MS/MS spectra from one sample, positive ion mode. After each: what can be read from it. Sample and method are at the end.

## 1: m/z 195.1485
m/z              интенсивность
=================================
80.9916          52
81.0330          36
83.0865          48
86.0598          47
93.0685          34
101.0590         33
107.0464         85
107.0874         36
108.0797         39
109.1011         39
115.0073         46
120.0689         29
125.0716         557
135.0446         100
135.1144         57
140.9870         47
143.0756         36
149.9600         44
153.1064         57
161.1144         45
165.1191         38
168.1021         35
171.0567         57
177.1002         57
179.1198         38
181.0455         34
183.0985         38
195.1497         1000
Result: Low-mass fragments fit 125.0716 C6H9N2O+, 109.1011 C8H13+, 86.0598 C4H8NO+, 83.0865 C6H11+. Formula: undetermined. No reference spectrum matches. tR 3.3 min.

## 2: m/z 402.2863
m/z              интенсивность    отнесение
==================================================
80.0488          36               C5H6N+
81.0703          51               C6H9+
83.0845          40
85.0285          35               C4H5O2+
86.0954          23
93.0724          21
95.0849          122              C7H11+
97.0695          26
97.1023          29               C7H13+
105.0353         24
107.0853         47               C8H11+
121.1016         104              C9H13+
131.0853         24               C10H11+
133.0760         35
144.1045         32
155.1431         45               C10H19O+
163.1171         25
163.1490         53               C12H19+
181.0889         23               C13H11N+•
181.1046         29
181.1562         69
193.1230         24               C12H17O2+
199.1704         86               C12H23O2+
200.1720         23
260.0794         25
369.2199         26
400.2465         34
402.2872         1000             precursor
Result: Tentative composition C21H40NO6+. (p = 0.73). tR 3.4 min.

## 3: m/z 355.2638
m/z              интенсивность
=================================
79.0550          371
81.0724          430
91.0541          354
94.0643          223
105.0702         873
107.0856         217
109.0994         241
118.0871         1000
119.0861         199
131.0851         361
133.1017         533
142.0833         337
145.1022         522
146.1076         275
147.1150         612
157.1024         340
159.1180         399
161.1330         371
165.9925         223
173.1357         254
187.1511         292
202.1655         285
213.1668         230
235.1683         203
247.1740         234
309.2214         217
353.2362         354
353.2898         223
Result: Neutral losses: C2H6O to 309.2214. Low-mass fragments fit 161.1330 C12H17+, 159.1180 C12H15+, 145.1022 C11H13+, 133.1017 C10H13+, 131.0851 C10H11+, 119.0861 C9H11+, 118.0871 C5H12NO2+, 107.0856 C8H11+, 105.0702 C8H9+, 91.0541 C7H7+, 79.0550 C6H7+. Often a marker: 91.0541 (benzyl or tropylium); isomers are possible. Formula: undetermined. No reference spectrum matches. tR 3.6 min.

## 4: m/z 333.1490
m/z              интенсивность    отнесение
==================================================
77.0396          25
81.0588          36
85.0282          75               C4H5O2+
105.0334         112              C7H5O+
112.0206         33
114.0372         1000             C5H8NS+
115.0397         54
119.0512         26
130.0804         25
137.0626         29
142.1272         26
149.0605         535              C9H9O2+
149.0959         25
160.1328         26
168.1388         30
170.0643         99               C8H12NOS+
174.0728         26
188.0745         61               C8H14NO2S+
213.1051         151              C10H17N2OS+
214.1057         25
241.1051         39
259.1131         523
260.1158         44
261.1050         43               C14H17N2OS+ (H8O4 lost)
291.2464         25
315.1411         56
331.2055         25
333.1516         198              precursor
Result: Ion C14H25N2O5S+, likely [M+H]+ of C14H24N2O5S; structure open. Likely class: Carboxylic acids and derivatives. (p = 0.87). tR 3.2 min.

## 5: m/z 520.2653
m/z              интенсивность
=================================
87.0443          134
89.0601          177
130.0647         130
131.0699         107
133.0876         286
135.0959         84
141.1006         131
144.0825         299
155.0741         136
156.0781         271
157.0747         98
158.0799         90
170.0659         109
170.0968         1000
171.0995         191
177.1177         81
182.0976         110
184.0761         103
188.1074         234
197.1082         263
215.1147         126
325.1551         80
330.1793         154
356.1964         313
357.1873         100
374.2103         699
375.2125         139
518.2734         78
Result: Low-mass fragments fit 170.0968 C12H12N+, 130.0647 C9H8N+, 89.0601 C4H9O2+, 87.0443 C4H7O2+. Often a marker: 89.0601 (polyethylene glycol unit); isomers are possible. Formula: undetermined. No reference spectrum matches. tR 3.3 min.

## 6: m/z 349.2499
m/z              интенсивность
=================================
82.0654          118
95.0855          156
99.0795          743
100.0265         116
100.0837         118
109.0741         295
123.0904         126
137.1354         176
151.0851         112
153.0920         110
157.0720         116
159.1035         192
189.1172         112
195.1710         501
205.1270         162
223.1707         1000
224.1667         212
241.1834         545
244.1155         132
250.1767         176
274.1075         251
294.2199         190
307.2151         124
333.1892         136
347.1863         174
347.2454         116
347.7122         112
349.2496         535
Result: Tentative composition C20H33N2O3+. tR 3.3 min.

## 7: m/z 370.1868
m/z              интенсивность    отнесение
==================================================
80.0502          94               C5H6N+
82.0659          417              C5H8N+
83.0500          146              C5H7O+
85.0647          105              C5H9O+
91.0570          67
99.0447          207              C5H7O2+
101.0593         69               C5H9O2+
108.0439         494              C6H6NO+
125.0941         63
127.0374         106
129.0576         81
157.0969         102
159.0921         65
162.0917         79               C10H12NO+
167.0915         79               C6H15O5+
168.0313         72
173.0822         121              C8H13O4+
180.1029         1000             C10H14NO2+
181.1012         101              C14H13+
185.1348         91
192.1428         66
198.1138         914              C10H16NO3+
199.1224         108
223.1483         129              C17H19+
290.0922         68
353.2456         98
368.1657         462
368.2429         159
Result: Tentative composition C18H28NO7+. (p = 0.62). tR 3.2 min.

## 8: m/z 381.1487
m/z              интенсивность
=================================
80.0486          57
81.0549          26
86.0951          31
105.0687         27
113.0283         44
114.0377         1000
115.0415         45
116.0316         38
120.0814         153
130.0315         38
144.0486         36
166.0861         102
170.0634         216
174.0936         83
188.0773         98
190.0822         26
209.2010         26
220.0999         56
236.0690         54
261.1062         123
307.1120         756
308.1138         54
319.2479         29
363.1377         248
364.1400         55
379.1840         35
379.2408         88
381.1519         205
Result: Neutral losses: H2O to 363.1377. Low-mass fragments fit 120.0814 C8H10N+. Often a marker: 120.0814 (phenylalanine immonium); isomers are possible. Tentative formulas, best first: C18H25N2O5S+, score 0.41. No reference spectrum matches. tR 3.4 min.

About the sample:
Species: Homo sapiens
MS platform: maXis
Preparation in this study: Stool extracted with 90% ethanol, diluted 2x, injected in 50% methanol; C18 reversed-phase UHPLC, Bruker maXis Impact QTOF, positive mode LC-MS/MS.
Sample: extract: 90% ethanol; clinical group: rotavirus vaccine responder; cesarean delivery: No; treatment: antibiotic use: <1 month; material: stool
Title: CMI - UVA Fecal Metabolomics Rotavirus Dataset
Keywords: CMI, GNPS, Fecal, Metabolomics
